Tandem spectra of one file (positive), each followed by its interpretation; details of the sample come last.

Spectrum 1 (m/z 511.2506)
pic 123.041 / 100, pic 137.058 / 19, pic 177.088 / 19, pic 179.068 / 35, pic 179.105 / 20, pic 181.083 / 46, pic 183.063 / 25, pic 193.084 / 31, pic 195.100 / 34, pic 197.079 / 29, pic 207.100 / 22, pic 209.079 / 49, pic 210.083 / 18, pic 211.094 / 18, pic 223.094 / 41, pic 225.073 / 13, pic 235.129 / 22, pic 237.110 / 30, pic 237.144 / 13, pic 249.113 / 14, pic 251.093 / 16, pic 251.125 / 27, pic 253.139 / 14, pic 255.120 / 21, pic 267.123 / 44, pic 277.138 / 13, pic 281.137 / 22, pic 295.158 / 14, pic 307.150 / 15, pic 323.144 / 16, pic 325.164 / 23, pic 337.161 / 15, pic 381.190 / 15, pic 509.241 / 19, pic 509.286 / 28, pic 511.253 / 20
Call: Ion formula probably C22H35N6O8+. The call may need more than this one scan. Estimated probability 0.57. Eluted at 707 s.
Annotated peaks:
- m/z 179.105 C7H11N6+
- m/z 207.100 C8H11N6O+
- m/z 237.144 C9H21N2O5+
- m/z 511.253 precursor
Possible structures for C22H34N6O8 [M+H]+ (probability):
- CC(NC(=O)C1CCCN1C(=O)CNC(=O)C1CC(O)CN1C(=O)C1CCCN1C(=O)CN)C(=O)O, p=0.39
- none of these, p=0.61

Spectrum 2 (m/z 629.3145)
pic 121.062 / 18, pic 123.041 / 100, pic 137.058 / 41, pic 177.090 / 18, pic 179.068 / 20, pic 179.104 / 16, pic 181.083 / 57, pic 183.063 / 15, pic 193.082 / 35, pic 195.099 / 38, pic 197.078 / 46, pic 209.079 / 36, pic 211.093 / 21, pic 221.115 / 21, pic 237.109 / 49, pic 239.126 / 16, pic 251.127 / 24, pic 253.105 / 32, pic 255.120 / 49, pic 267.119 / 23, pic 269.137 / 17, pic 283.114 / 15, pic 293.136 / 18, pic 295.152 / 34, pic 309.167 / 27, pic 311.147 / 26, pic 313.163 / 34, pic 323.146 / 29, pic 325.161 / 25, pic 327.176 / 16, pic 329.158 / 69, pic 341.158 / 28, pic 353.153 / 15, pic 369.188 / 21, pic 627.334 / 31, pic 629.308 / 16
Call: Tentative formulas, best first: C29H50NaO13+ (score 0.11, explains 96%). Eluted at 696 s.

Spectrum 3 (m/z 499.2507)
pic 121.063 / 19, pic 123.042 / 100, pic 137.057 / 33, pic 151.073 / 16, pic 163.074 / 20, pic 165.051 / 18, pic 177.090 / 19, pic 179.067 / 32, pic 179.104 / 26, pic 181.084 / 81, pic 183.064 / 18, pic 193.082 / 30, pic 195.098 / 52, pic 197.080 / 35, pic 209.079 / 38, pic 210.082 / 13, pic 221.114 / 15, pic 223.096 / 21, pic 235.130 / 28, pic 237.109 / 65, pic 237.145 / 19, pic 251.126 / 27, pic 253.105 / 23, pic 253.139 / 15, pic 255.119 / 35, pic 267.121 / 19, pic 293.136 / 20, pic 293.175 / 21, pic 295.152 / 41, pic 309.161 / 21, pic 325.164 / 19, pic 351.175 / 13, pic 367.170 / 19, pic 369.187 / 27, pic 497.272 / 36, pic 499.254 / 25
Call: Ion formula probably C23H40NaO10+. A better scan would help confirm this. Estimated probability 0.72. Eluted at 717 s.
Annotated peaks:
- m/z 151.073 C7H12NaO2+
- m/z 163.074 C8H12NaO2+
- m/z 179.104 C9H16NaO2+
- m/z 221.114 C11H18NaO3+
- m/z 237.145 C12H22NaO3+
- m/z 253.105 C11H18NaO5+
- m/z 253.139 C12H22NaO4+
- m/z 293.136 C14H22NaO5+
- m/z 293.175 C17H25O4+
- m/z 367.170 C17H28NaO7+
- m/z 369.187 C17H30NaO7+
- m/z 499.254 precursor

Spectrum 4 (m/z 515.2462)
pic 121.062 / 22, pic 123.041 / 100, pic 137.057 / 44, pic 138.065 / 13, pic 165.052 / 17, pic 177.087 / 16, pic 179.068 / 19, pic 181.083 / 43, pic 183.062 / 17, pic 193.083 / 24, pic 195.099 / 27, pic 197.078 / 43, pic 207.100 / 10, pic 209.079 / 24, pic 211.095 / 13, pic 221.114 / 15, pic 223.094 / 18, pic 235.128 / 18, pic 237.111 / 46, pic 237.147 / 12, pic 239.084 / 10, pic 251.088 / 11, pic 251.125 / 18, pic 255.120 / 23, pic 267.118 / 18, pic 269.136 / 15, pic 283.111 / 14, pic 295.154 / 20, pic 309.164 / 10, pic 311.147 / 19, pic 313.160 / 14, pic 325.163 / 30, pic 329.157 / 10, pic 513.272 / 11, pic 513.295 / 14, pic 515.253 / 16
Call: Ion formula probably C21H35N6O9+. The call may need more than this one scan. Estimated probability 0.64. Eluted at 721 s.
Annotated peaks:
- m/z 237.147 C10H17N6O+

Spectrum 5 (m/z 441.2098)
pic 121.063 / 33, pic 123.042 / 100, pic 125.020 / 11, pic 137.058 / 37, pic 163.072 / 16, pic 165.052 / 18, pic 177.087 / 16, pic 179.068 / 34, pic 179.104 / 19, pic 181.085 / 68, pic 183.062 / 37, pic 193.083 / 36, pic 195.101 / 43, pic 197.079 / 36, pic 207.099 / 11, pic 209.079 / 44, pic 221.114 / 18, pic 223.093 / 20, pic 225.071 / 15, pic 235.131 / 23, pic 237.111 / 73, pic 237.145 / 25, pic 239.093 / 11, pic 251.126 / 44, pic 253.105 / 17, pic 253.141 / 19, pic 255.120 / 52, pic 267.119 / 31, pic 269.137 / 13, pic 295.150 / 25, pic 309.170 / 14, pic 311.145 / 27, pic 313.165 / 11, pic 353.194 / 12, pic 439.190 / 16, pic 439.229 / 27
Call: C20H34NaO9+; most likely C20H34O9 as [M+Na]+. No structure assigned. A better scan would help confirm this. Estimated probability 0.81. Eluted at 715 s.
Annotated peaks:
- m/z 125.020 C4H6NaO3+
- m/z 163.072 C8H12NaO2+
- m/z 179.104 C9H16NaO2+
- m/z 207.099 C10H16NaO3+
- m/z 221.114 C11H18NaO3+
- m/z 237.145 C12H22NaO3+
- m/z 239.093 C12H15O5+
- m/z 251.126 C12H20NaO4+
- m/z 253.105 C11H18NaO5+
- m/z 253.141 C12H22NaO4+
- m/z 311.145 C14H24NaO6+
- m/z 313.165 C16H25O6+

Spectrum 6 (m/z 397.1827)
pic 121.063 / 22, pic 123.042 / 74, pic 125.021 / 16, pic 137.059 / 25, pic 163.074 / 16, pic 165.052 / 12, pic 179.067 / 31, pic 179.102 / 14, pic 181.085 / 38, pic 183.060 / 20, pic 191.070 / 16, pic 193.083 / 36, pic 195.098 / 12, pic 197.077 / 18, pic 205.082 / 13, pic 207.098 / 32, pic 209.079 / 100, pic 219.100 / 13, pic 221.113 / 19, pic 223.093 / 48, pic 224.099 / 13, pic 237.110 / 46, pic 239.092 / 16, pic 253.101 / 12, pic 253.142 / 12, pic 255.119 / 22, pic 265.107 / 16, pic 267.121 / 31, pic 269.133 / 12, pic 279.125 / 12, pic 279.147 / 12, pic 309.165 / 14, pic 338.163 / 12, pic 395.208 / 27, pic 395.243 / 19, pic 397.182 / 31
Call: C18H30NaO8+; most likely C18H30O8 as [M+Na]+. No structure assigned. A better scan would help confirm this. Estimated probability 0.83. Eluted at 719 s.
Annotated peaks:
- m/z 125.021 C4H6NaO3+
- m/z 163.074 C8H12NaO2+
- m/z 191.070 C11H11O3+
- m/z 207.098 C10H16NaO3+
- m/z 219.100 C11H16NaO3+
- m/z 221.113 C11H18NaO3+
- m/z 239.092 C12H15O5+
- m/z 265.107 C12H18NaO5+
- m/z 279.125 C15H19O5+
- m/z 309.165 C15H26NaO5+ loss of C3H4O3
- m/z 397.182 precursor

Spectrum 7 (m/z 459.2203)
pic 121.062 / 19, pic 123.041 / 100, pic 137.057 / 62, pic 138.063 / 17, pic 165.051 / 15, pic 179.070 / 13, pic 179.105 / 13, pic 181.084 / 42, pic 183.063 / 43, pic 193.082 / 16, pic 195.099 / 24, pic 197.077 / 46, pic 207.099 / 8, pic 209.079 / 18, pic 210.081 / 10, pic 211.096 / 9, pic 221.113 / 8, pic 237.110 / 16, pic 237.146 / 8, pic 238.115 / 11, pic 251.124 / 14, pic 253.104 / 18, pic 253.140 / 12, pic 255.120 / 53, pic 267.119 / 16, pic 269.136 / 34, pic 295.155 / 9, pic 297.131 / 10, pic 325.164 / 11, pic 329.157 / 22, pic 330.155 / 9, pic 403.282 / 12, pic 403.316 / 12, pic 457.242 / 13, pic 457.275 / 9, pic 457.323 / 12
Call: Ion formula probably C20H36NaO10+. Another ion of the same compound would help confirm this. Estimated probability 0.50. Eluted at 716 s.
Annotated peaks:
- m/z 179.105 C9H16NaO2+
- m/z 207.099 C10H16NaO3+
- m/z 211.096 C11H15O4+
- m/z 237.146 C12H22NaO3+
- m/z 251.124 C12H20NaO4+
- m/z 253.104 C11H18NaO5+
- m/z 253.140 C12H22NaO4+
- m/z 269.136 C12H22NaO5+
- m/z 297.131 C13H22NaO6+
- m/z 329.157 C14H26NaO7+

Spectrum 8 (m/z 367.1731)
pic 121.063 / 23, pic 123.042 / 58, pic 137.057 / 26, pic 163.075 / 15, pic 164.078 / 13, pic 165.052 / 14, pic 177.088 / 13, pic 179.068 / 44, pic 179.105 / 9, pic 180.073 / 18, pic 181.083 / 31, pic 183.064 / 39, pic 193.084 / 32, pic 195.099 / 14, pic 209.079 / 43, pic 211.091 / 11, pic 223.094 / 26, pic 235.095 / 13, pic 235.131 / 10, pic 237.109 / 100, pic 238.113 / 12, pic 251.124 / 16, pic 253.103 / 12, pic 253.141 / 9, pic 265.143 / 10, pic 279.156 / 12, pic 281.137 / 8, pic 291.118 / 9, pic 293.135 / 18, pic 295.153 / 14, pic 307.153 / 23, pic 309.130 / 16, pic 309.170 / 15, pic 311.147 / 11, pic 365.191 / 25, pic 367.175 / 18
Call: C17H28NaO7+; most likely C17H28O7 as [M+Na]+. No structure assigned. A better scan would help confirm this. Estimated probability 0.74. Eluted at 702 s.
Annotated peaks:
- m/z 163.075 C10H11O2+
- m/z 179.105 C9H16NaO2+
- m/z 235.095 C11H16NaO4+
- m/z 251.124 C12H20NaO4+
- m/z 253.103 C11H18NaO5+
- m/z 253.141 C12H22NaO4+
- m/z 279.156 C14H24NaO4+ loss of C3H4O3
- m/z 291.118 C14H20NaO5+ loss of C3H8O2
- m/z 293.135 C14H22NaO5+ loss of C3H6O2
- m/z 307.153 C15H24NaO5+ loss of C2H4O2
- m/z 309.130 C14H22NaO6+ loss of C3H6O
- m/z 367.175 precursor

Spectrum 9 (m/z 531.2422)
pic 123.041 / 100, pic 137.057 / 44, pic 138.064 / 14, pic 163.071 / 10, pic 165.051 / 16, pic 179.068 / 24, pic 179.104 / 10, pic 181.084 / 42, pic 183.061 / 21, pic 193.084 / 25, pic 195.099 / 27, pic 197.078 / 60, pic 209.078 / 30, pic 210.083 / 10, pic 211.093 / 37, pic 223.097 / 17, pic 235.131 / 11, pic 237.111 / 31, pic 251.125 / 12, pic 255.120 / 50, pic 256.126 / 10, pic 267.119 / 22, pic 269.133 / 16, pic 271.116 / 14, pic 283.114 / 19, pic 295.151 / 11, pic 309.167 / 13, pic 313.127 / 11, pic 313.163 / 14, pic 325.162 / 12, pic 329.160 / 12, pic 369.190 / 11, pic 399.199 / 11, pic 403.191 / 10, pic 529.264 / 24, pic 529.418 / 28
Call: Losses from the precursor: C5H8O4 to 399.199, C6H10O5 to 369.190. Eluted at 695 s.

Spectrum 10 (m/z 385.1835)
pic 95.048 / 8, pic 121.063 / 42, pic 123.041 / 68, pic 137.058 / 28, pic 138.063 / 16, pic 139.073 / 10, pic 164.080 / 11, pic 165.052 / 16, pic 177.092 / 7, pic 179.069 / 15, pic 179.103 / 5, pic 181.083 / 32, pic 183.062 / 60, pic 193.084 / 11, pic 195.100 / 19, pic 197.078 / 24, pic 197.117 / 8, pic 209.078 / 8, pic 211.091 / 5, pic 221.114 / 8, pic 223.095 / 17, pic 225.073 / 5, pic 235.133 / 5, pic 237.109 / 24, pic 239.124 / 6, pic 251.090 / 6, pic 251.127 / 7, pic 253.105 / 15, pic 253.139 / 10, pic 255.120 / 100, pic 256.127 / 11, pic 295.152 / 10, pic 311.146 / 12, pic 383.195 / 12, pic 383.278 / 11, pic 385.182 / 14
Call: Ion formula probably C17H30NaO8+. Estimated probability 0.60. Eluted at 720 s.
Annotated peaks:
- m/z 95.048 C4H8NaO+
- m/z 139.073 C6H12NaO2+
- m/z 179.103 C9H16NaO2+
- m/z 197.117 C11H17O3+
- m/z 221.114 C11H18NaO3+
- m/z 225.073 C9H14NaO5+
- m/z 239.124 C11H20NaO4+
- m/z 251.090 C11H16NaO5+
- m/z 253.105 C11H18NaO5+
- m/z 253.139 C12H22NaO4+
- m/z 311.146 C14H24NaO6+ loss of C3H6O2
- m/z 385.182 precursor

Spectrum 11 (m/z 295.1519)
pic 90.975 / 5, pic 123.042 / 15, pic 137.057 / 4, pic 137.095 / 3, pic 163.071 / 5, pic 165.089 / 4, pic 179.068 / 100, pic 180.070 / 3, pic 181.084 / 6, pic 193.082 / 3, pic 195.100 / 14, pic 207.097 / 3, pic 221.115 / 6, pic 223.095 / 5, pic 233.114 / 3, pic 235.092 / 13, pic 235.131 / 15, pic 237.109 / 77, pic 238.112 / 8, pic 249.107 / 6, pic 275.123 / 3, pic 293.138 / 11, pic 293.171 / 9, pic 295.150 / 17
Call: Ion formula probably C14H24NaO5+. Estimated probability 0.80. Eluted at 707 s.
Annotated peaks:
- m/z 221.115 C11H18NaO3+ loss of C3H6O2
- m/z 235.092 C11H16NaO4+ loss of C3H8O
Possible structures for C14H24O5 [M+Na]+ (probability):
- 1,2-bis[(4S)-2,2-dimethyl-1,3-dioxolan-4-yl]but-3-en-2-ol, C=CC(O)(CC1COC(C)(C)O1)C1COC(C)(C)O1, p=0.16
- none of these, p=0.84

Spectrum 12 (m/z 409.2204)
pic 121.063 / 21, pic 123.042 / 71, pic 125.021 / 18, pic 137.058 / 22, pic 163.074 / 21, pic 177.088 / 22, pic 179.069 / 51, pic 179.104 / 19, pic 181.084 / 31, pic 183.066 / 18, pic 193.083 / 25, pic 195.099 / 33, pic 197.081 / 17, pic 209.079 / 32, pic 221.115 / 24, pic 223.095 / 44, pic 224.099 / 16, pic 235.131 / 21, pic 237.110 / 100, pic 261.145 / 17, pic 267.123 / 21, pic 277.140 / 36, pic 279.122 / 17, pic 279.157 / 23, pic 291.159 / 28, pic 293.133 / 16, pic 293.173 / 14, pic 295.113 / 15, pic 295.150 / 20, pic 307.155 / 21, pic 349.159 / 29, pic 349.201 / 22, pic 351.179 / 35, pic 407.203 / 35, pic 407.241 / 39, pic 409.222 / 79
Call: Ion formula probably C20H34NaO7+. A better scan would help confirm this. Estimated probability 0.70. Eluted at 707 s.
Annotated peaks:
- m/z 125.021 C4H6NaO3+
- m/z 163.074 C8H12NaO2+
- m/z 179.104 C9H16NaO2+
- m/z 221.115 C11H18NaO3+
- m/z 261.145 C14H22NaO3+
- m/z 277.140 C14H22NaO4+
- m/z 279.122 C13H20NaO5+
- m/z 295.113 C13H20NaO6+
- m/z 307.155 C17H23O5+
- m/z 409.222 precursor

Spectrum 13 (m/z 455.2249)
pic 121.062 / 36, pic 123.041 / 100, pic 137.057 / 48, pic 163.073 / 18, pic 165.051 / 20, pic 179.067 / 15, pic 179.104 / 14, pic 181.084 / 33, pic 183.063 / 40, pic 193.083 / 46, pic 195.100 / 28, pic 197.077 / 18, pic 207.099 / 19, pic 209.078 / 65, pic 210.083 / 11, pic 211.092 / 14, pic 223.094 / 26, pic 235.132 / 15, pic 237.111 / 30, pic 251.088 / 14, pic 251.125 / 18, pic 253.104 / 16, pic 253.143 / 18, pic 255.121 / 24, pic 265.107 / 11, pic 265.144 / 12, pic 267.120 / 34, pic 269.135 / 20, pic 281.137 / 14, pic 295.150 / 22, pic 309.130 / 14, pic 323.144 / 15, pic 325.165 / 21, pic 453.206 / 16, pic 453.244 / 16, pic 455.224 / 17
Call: C21H36NaO9+; most likely C21H36O9 as [M+Na]+. No structure assigned. A better scan would help confirm this. Estimated probability 0.71. Eluted at 697 s.
Annotated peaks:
- m/z 163.073 C8H12NaO2+
- m/z 179.104 C9H16NaO2+
- m/z 207.099 C10H16NaO3+
- m/z 251.088 C11H16NaO5+
- m/z 251.125 C12H20NaO4+
- m/z 253.104 C11H18NaO5+
- m/z 253.143 C14H21O4+
- m/z 265.107 C12H18NaO5+
- m/z 265.144 C15H21O4+
- m/z 269.135 C12H22NaO5+
- m/z 309.130 C14H22NaO6+
- m/z 325.165 C17H25O6+
- m/z 455.224 precursor

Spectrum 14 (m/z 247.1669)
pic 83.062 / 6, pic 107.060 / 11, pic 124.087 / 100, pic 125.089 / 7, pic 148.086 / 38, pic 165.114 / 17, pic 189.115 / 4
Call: Ion formula probably C12H19N6+. Estimated probability 0.74. Eluted at 701 s.
Annotated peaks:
- m/z 83.062 C4H7N2+
- m/z 107.060 C6H7N2+
- m/z 124.087 C6H10N3+
- m/z 148.086 C8H10N3+ loss of C4H9N3
- m/z 165.114 C8H13N4+ loss of C4H6N2
- m/z 189.115 C10H13N4+ loss of C2H6N2

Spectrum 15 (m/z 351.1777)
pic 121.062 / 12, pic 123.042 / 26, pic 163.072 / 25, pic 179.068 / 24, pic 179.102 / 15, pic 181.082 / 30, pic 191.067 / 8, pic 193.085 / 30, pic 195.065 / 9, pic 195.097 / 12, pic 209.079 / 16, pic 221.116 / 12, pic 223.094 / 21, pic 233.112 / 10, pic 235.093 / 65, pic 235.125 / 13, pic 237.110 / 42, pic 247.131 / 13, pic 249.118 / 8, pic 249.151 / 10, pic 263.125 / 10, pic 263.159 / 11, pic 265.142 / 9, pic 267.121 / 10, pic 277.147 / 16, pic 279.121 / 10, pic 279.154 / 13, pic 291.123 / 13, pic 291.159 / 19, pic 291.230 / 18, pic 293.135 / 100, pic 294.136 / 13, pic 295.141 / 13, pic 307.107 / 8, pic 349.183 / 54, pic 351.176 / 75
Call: Ion formula probably C17H28NaO6+. Estimated probability 0.56. Eluted at 722 s.
Annotated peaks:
- m/z 163.072 C8H12NaO2+
- m/z 191.067 C9H12NaO3+
- m/z 195.065 C10H11O4+
- m/z 235.093 C11H16NaO4+
- m/z 247.131 C13H20NaO3+
- m/z 249.151 C15H21O3+
- m/z 263.125 C13H20NaO4+ loss of C4H8O2
- m/z 279.121 C13H20NaO5+ loss of C4H8O
- m/z 291.123 C14H20NaO5+ loss of C3H8O
- m/z 293.135 C14H22NaO5+ loss of C3H6O
- m/z 351.176 precursor

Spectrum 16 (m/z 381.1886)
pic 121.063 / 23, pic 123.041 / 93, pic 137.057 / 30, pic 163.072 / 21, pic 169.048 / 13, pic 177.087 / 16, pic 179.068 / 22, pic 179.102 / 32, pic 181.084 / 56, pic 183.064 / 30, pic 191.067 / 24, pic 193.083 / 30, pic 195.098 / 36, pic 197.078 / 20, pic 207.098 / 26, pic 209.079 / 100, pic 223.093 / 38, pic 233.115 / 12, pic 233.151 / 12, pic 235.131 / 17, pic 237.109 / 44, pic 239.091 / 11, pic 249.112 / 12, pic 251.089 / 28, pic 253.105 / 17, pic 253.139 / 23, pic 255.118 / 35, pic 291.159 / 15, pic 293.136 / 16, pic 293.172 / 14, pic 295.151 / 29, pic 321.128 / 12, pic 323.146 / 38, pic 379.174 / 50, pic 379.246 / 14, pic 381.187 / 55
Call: C18H30NaO7+; most likely C18H30O7 as [M+Na]+. No structure assigned. A better scan would help confirm this. Estimated probability 0.90. Eluted at 716 s.
Annotated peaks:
- m/z 169.048 C6H10NaO4+
- m/z 191.067 C9H12NaO3+
- m/z 207.098 C10H16NaO3+
- m/z 233.115 C12H18NaO3+
- m/z 233.151 C13H22NaO2+
- m/z 239.091 C12H15O5+
- m/z 249.112 C12H18NaO4+
- m/z 251.089 C11H16NaO5+
- m/z 253.105 C11H18NaO5+
- m/z 253.139 C12H22NaO4+
- m/z 293.136 C14H22NaO5+ loss of C4H8O2
- m/z 293.172 C15H26NaO4+ loss of C3H4O3
- m/z 323.146 C15H24NaO6+ loss of C3H6O
- m/z 381.187 precursor

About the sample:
Organism or sample type: Ceratotherium simum simum
Acquired on: maXis
Preparation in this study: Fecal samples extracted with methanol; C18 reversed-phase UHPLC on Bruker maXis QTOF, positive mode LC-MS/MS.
Material: feces
Method: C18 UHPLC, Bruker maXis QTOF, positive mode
Extract: methanol
Dataset: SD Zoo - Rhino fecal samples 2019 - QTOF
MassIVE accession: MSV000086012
